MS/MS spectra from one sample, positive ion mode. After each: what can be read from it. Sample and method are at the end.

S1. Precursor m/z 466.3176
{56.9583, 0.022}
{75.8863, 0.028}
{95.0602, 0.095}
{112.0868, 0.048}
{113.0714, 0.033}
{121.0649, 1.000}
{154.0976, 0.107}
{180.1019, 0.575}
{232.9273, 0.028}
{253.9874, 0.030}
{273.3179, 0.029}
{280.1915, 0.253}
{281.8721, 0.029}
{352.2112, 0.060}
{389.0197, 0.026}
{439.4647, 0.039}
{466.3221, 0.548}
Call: Ranked ion formulas (unconfirmed): C27H40N5O2+ (score 0.23, explains 57%). Fragments with one fitting formula: 154.0976 C7H12N3O+, 121.0649 C8H9O+, 95.0602 C5H7N2+. RT 259 s.

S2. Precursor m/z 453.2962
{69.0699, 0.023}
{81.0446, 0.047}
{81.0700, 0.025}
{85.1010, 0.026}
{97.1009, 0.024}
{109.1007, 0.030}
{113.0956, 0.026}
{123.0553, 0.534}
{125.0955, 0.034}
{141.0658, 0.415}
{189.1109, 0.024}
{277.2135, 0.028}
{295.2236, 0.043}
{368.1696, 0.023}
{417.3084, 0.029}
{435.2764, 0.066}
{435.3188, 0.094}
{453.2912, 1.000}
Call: Ranked ion formulas (unconfirmed): C24H41N2O6+ (score 0.52, explains 67%). If C24H41N2O6+: fragments: 295.2236 C13H31N2O5+, 141.0658 C6H9N2O2+, 125.0955 C8H13O+, 123.0553 C6H7N2O+, 113.0956 C7H13O+, 109.1007 C8H13+, 97.1009 C7H13+, 85.1010 C6H13+, 81.0700 C6H9+, 81.0446 C4H5N2+, 69.0699 C5H9+. RT 264 s.

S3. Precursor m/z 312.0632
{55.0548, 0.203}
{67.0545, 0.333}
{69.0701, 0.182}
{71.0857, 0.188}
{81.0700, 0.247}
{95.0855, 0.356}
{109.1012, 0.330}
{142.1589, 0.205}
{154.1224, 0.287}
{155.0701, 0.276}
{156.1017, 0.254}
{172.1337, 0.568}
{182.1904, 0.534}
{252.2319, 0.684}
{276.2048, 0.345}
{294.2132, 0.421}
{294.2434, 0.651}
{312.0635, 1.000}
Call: Fragments with one fitting formula: 155.0701 C8H11O3+, 109.1012 C8H13+, 95.0855 C7H11+, 81.0700 C6H9+, 71.0857 C5H11+, 69.0701 C5H9+, 67.0545 C5H7+. RT 270 s.

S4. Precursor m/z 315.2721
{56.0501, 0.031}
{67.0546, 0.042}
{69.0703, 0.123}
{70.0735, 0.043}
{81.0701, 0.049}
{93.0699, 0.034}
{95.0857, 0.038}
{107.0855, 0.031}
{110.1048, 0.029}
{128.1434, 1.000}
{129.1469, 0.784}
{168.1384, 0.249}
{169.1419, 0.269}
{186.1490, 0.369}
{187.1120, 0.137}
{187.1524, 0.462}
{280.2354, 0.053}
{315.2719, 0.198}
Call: Fragments with one fitting formula: 69.0703 C5H9+. RT 273 s.

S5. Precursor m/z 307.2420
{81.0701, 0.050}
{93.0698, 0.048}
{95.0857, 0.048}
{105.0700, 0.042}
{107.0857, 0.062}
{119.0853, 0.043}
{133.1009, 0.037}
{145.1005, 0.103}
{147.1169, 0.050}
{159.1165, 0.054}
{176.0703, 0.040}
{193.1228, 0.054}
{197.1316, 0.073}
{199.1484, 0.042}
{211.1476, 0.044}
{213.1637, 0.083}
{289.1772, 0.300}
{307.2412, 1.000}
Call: Fragments with one fitting formula: 159.1165 C12H15+, 147.1169 C11H15+, 133.1009 C10H13+, 119.0853 C9H11+, 107.0857 C8H11+, 105.0700 C8H9+, 95.0857 C7H11+, 93.0698 C7H9+, 81.0701 C6H9+. RT 280 s.

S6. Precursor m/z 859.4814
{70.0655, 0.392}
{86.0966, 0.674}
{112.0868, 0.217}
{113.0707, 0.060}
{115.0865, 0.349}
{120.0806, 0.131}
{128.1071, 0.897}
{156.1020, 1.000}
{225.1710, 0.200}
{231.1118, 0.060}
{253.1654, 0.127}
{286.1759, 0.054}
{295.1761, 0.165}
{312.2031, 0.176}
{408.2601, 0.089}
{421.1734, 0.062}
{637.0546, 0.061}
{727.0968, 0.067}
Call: Tentatively Malpinin A, CC=C(NC(=O)C(Cc1ccccc1)NC(=O)C(CC(C)C)NC(=O)C(CCCNC(=N)N)NC(=O)C(CC(C)C)NC(C)=O)C(=O)NC(Cc1c[nH]c2ccccc12)C(=O)O or a related isomer (C44H62N10O8, [M+H]+). Class: Carboxylic acids and derivatives. Confidence 0.52. RT 286 s.
Ranked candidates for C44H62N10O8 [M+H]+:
  Malpinin A, CC=C(NC(=O)C(Cc1ccccc1)NC(=O)C(CC(C)C)NC(=O)C(CCCNC(=N)N)NC(=O)C(CC(C)C)NC(C)=O)C(=O)NC(Cc1c[nH]c2ccccc12)C(=O)O, p=39%
  something else, p=61%
Assigned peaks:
  421.1734 C20H21N8O3+
  312.2031 C14H26N5O3+
  286.1759 C13H24N3O4+
  225.1710 C11H21N4O+
  156.1020 C8H14NO2+
  128.1071 C7H14NO+
  120.0806 C8H10N+
  115.0865 C5H11N2O+
  113.0707 C5H9N2O+
  112.0868 C5H10N3+
  86.0966 C5H12N+
  70.0655 C4H8N+

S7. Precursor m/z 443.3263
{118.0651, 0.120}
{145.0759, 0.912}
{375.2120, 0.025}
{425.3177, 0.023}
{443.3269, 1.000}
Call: Ion formula probably C27H43N2O3+. Confidence 0.50. RT 292 s.
Assigned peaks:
  443.3269 precursor
  145.0759 C9H9N2+
  118.0651 C8H8N+

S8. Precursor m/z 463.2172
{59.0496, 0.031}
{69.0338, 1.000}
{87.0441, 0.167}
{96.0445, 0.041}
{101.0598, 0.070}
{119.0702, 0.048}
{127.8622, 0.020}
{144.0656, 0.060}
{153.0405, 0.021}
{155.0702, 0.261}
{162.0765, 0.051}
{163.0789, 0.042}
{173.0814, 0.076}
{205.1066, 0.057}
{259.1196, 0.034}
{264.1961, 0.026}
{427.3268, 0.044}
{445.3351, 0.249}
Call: Likely formula C21H34O11 ([M+H]+, ion C21H35O11+). Confidence 0.86. RT 294 s.
Ranked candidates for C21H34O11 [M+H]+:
  COC(=O)CC(C)OC(=O)CC(C)OC(=O)CC(C)OC(=O)CC(C)OC(=O)CC(C)O (in silico), p=19%
  something else, p=81%
Assigned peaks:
  205.1066 C9H17O5+
  173.0814 C8H13O4+
  155.0702 C8H11O3+
  119.0702 C5H11O3+
  101.0598 C5H9O2+
  87.0441 C4H7O2+
  69.0338 C4H5O+

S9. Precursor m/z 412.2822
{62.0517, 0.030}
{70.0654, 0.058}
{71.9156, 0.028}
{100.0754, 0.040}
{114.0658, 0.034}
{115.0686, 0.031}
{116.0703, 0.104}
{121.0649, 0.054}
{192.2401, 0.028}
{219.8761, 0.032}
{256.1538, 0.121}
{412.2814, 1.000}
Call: Ion formula C24H39NNaO3+; adduct and structure open. This ion alone may not settle the call. RT 295 s.

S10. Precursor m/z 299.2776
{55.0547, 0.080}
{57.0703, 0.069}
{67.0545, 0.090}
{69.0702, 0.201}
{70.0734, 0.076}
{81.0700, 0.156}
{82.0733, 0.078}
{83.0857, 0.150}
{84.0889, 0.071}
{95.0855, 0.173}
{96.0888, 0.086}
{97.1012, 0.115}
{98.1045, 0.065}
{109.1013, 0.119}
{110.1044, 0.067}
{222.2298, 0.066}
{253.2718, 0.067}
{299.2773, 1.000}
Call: Losses from the precursor: CH2O2 to 253.2718. Fragments with one fitting formula: 97.1012 C7H13+, 95.0855 C7H11+, 83.0857 C6H11+, 81.0700 C6H9+, 69.0702 C5H9+, 67.0545 C5H7+, 57.0703 C4H9+. RT 301 s.

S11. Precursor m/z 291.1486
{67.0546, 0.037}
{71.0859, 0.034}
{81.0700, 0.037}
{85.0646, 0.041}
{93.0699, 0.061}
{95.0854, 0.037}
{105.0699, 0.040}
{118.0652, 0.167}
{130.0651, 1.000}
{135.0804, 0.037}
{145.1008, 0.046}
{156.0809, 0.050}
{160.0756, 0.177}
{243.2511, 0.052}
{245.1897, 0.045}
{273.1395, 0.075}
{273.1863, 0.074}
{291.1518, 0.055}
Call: Ion formula probably C19H19N2O+. This ion alone may not settle the call. Confidence 0.72. RT 306 s.
Assigned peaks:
  291.1518 precursor
  273.1395 C19H17N2+ (H2O lost)
  160.0756 C10H10NO+
  156.0809 C11H10N+
  145.1008 C11H13+
  130.0651 C9H8N+
  118.0652 C8H8N+
  93.0699 C7H9+
  85.0646 C5H9O+

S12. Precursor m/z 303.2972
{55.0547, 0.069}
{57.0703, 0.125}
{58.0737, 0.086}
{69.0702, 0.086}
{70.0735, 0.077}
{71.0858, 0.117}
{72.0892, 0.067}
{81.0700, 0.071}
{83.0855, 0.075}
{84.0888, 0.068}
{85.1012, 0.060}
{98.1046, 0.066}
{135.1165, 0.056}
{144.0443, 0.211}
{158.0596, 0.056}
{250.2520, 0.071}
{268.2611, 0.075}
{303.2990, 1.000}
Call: Losses from the precursor: H2O + NH3 to 268.2611. Fragments with one fitting formula: 85.1012 C6H13+, 83.0855 C6H11+, 81.0700 C6H9+, 71.0858 C5H11+, 69.0702 C5H9+, 57.0703 C4H9+, 55.0547 C4H7+. RT 307 s.

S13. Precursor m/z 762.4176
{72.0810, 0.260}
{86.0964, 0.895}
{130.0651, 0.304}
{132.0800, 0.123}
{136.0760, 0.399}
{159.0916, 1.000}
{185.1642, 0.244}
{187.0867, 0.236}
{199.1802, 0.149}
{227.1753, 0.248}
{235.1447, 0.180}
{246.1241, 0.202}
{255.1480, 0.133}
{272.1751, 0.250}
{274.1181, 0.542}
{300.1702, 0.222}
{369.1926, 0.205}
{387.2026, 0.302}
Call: Fragments with one fitting formula: 159.0916 C10H11N2+, 136.0760 C8H10NO+, 130.0651 C9H8N+, 86.0964 C5H12N+, 72.0810 C4H10N+. RT 308 s.

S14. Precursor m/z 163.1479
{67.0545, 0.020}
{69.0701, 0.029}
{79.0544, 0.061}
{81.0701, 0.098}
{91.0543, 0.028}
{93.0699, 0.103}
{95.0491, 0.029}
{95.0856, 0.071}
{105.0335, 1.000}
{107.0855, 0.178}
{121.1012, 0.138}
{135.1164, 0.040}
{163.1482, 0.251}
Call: Ion formula probably C12H19+. RT 309 s.

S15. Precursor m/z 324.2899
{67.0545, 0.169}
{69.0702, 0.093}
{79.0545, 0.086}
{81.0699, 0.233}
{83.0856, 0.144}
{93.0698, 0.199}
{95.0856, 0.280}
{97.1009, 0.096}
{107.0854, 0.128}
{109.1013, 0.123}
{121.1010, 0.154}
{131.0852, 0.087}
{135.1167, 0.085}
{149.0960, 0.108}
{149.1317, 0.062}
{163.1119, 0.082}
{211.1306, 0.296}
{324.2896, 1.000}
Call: Ion formula C20H38NO2+; adduct and structure open. Confidence 1.00. RT 315 s.
Assigned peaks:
  324.2896 precursor
  163.1119 C11H15O+
  149.1317 C11H17+
  149.0960 C10H13O+
  135.1167 C10H15+
  131.0852 C10H11+
  109.1013 C8H13+
  107.0854 C8H11+
  97.1009 C7H13+
  95.0856 C7H11+
  93.0698 C7H9+
  83.0856 C6H11+
  81.0699 C6H9+
  79.0545 C6H7+
  69.0702 C5H9+
  67.0545 C5H7+

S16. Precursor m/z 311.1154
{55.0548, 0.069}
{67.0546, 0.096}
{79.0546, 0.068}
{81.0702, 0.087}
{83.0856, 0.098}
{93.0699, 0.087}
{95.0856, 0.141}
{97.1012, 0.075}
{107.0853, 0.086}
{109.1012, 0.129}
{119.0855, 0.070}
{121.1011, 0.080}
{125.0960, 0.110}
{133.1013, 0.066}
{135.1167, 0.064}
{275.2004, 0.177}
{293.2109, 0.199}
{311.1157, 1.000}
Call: Fragments with one fitting formula: 135.1167 C10H15+, 133.1013 C10H13+, 125.0960 C8H13O+, 119.0855 C9H11+, 109.1012 C8H13+, 107.0853 C8H11+, 97.1012 C7H13+, 95.0856 C7H11+, 93.0699 C7H9+, 83.0856 C6H11+, 81.0702 C6H9+, 79.0546 C6H7+, 67.0546 C5H7+. RT 317 s.

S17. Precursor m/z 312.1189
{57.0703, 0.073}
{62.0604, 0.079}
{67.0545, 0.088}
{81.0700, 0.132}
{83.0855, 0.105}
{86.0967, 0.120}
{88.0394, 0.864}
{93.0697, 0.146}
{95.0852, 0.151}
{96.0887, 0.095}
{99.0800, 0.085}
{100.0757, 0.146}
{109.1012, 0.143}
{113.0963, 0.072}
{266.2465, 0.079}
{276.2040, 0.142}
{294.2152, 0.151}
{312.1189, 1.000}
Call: Ranked ion formulas (unconfirmed): C13H18N3O6+ (score 0.51, explains 69%). Top candidate: [M+H]+ of C13H17N3O6. If C13H18N3O6+: main product ions: 113.0963 C7H13O+, 109.1012 C8H13+, 100.0757 C5H10NO+, 99.0800 C6H11O+, 95.0852 C7H11+, 93.0697 C7H9+, 88.0394 C3H6NO2+, 86.0967 C5H12N+, 83.0855 C6H11+, 81.0700 C6H9+, 67.0545 C5H7+, 62.0604 C2H8NO+, 57.0703 C4H9+. RT 318 s.

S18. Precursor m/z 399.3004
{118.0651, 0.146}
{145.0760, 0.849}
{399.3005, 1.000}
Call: Ion formula probably C25H39N2O2+. Confidence 0.86. RT 337 s.
Assigned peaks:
  399.3005 precursor
  145.0760 C9H9N2+
  118.0651 C8H8N+

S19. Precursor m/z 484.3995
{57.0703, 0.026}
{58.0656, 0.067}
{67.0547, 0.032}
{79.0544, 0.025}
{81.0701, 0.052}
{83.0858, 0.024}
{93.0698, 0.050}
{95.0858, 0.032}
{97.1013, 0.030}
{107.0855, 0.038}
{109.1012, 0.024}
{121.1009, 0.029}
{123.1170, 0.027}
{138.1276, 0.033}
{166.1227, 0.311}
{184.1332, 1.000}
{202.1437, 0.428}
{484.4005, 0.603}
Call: Ion formula probably C28H54NO5+. Confidence 0.70. RT 343 s.
Assigned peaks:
  484.4005 precursor
  202.1437 C10H20NO3+
  184.1332 C10H18NO2+
  166.1227 C10H16NO+
  93.0698 C7H9+
  81.0701 C6H9+
  58.0656 C3H8N+

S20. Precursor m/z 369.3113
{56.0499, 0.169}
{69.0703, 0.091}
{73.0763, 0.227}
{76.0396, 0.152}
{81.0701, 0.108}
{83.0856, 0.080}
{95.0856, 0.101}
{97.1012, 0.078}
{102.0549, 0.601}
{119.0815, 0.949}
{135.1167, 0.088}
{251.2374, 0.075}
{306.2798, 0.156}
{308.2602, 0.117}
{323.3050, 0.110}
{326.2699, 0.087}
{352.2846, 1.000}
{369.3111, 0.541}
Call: Likely formula C21H40N2O3 ([M+H]+, ion C21H41N2O3+). Confidence 0.84. RT 364 s.
Ranked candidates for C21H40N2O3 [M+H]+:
  CCCCCCC=CCCCCCCCCC(=O)NC(CCN)C(=O)O (in silico), p=12%
  something else, p=88%
Assigned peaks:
  369.3111 precursor
  352.2846 C21H38NO3+ (NH3 lost)
  326.2699 C19H36NO3+ (C2H5N lost)
  323.3050 C20H39N2O+ (CH2O2 lost)
  306.2798 C20H36NO+ (CH5NO2 lost)
  251.2374 C17H31O+
  135.1167 C10H15+
  119.0815 C4H11N2O2+
  102.0549 C4H8NO2+
  97.1012 C7H13+
  95.0856 C7H11+
  83.0856 C6H11+
  81.0701 C6H9+
  76.0396 C2H6NO2+
  73.0763 C3H9N2+
  69.0703 C5H9+
  56.0499 C3H6N+

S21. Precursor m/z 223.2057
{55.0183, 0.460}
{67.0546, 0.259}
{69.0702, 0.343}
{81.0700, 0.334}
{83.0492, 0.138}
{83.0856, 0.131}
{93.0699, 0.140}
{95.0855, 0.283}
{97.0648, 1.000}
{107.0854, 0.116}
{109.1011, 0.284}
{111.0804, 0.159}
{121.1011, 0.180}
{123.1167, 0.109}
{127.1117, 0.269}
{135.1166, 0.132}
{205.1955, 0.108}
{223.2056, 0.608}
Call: Likely formula C15H26O ([M+H]+, ion C15H27O+). Confidence 0.85. RT 366 s.
Assigned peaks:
  223.2056 precursor
  205.1955 C15H25+ (H2O lost)
  135.1166 C10H15+ (C5H12O lost)
  127.1117 C8H15O+ (C7H12 lost)
  123.1167 C9H15+
  111.0804 C7H11O+
  109.1011 C8H13+
  107.0854 C8H11+
  97.0648 C6H9O+
  95.0855 C7H11+
  93.0699 C7H9+
  83.0856 C6H11+
  83.0492 C5H7O+
  81.0700 C6H9+
  69.0702 C5H9+
  67.0546 C5H7+
  55.0183 C3H3O+

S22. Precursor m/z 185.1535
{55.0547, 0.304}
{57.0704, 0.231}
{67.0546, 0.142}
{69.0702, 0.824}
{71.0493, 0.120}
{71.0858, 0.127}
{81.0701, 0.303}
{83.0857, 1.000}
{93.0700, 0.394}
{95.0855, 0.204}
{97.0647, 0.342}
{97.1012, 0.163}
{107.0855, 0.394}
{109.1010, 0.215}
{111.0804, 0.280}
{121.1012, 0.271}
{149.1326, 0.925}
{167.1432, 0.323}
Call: [M+H]+ of C11H20O2; probably delta-Undecalactone, CCCCCCC1CCCC(=O)O1 or a near isomer. Confidence 0.80. RT 377 s.
Ranked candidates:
  delta-Undecalactone, CCCCCCC1CCCC(=O)O1 as [M+H]+, p=16%
  11-hydroxyundecanoic acid, O=C(O)CCCCCCCCCCO as [M+H-H2O]+, p=6%
  CCCCCCC1(C)CCC(=O)O1 as [M+H]+, p=4%
  something else, p=74%
Assigned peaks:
  167.1432 C11H19O+ (H2O lost)
  149.1326 C11H17+ (2 H2O lost)
  111.0804 C7H11O+ (C4H10O lost)
  109.1010 C8H13+ (C3H8O2 lost)
  107.0855 C8H11+ (C3H10O2 lost)
  97.1012 C7H13+ (C4H8O2 lost)
  97.0647 C6H9O+ (C5H12O lost)
  95.0855 C7H11+ (C4H10O2 lost)
  93.0700 C7H9+ (C4H12O2 lost)
  83.0857 C6H11+
  81.0701 C6H9+
  71.0858 C5H11+
  71.0493 C4H7O+
  69.0702 C5H9+
  67.0546 C5H7+
  57.0704 C4H9+
  55.0547 C4H7+

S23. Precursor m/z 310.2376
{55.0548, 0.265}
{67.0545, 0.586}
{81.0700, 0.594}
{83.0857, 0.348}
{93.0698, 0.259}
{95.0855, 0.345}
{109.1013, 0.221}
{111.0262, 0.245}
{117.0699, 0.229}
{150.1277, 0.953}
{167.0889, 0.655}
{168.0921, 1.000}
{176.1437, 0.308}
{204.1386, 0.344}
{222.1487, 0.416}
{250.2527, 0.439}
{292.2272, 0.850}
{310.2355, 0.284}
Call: Ion formula probably C18H32NO3+. Confidence 0.72. RT 384 s.
Assigned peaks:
  310.2355 precursor
  292.2272 C18H30NO2+ (H2O lost)
  222.1487 C13H20NO2+ (C5H12O lost)
  176.1437 C12H18N+
  150.1277 C10H16N+
  117.0699 C9H9+
  109.1013 C8H13+
  95.0855 C7H11+
  93.0698 C7H9+
  83.0857 C6H11+
  81.0700 C6H9+
  67.0545 C5H7+
  55.0548 C4H7+

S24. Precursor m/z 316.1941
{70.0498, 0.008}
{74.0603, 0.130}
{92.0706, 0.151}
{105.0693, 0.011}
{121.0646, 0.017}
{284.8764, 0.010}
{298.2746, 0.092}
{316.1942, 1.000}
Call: Fragments with one fitting formula: 92.0706 C3H10NO2+, 74.0603 C3H8NO+. RT 388 s.

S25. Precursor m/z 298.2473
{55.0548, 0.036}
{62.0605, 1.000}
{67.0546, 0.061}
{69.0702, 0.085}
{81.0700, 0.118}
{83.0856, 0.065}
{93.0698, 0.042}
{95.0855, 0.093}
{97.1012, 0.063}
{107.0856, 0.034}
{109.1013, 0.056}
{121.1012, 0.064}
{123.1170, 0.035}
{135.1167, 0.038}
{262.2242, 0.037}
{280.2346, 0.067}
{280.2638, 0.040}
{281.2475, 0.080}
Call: Fragments with one fitting formula: 109.1013 C8H13+, 97.1012 C7H13+, 95.0855 C7H11+, 83.0856 C6H11+, 81.0700 C6H9+, 69.0702 C5H9+, 67.0546 C5H7+, 62.0605 C2H8NO+. RT 404 s.

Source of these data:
Source given for the study: environmental samples
Mass spectrometer: Q Exactive
Method: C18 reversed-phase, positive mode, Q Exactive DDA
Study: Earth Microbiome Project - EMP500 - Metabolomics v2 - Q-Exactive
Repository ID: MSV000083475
